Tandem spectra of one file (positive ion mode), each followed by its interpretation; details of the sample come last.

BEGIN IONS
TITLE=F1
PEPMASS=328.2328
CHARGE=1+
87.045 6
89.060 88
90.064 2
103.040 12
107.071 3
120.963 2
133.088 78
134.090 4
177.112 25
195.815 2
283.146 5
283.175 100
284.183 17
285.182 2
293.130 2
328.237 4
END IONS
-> Tentative composition C14H34NO7+. Class: Organooxygen compounds. (p = 0.90). Eluted at 1.5 min.
Peak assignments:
  87.045: C4H7O2+
  89.060: C4H9O2+
  177.112: C8H17O4+ (loss of C6H17NO3)
  283.175: C12H27O7+ (loss of C2H7N)
  328.237: C14H34NO7+ (precursor)

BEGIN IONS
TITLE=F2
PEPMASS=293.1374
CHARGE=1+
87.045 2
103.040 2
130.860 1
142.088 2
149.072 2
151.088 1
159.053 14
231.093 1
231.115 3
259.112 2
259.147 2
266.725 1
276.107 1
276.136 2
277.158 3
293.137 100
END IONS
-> C15H18N4NaO+; most likely C15H18N4O as [M+Na]+. No structure assigned. This ion alone may not settle the call. (p = 0.71). Eluted at 1.5 min.
Peak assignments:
  149.072: C8H9N2O+ (loss of C7H9N2Na)
  159.053: C7H8N2NaO+ (loss of C8H10N2)
  276.136: C15H17N4Na+•
  293.137: C15H18N4NaO+ (precursor)

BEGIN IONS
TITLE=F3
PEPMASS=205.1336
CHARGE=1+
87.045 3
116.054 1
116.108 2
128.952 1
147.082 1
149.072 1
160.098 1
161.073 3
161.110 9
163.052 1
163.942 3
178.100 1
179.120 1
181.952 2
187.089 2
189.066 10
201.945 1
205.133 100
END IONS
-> C12H17N2O+; most likely C12H16N2O as [M+H]+. No structure assigned. Eluted at 1.5 min.

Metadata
Sample origin: Homo sapiens
MS platform: Q Exactive
Preparation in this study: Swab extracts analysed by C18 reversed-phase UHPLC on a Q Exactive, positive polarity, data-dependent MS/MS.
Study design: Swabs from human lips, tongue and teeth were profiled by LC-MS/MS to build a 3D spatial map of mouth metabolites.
Material: mouth swab
Method: C18 RP-UHPLC, Q Exactive, positive mode
Dataset: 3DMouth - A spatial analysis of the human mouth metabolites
Tags: Human, Swab, Mouth, Teeth
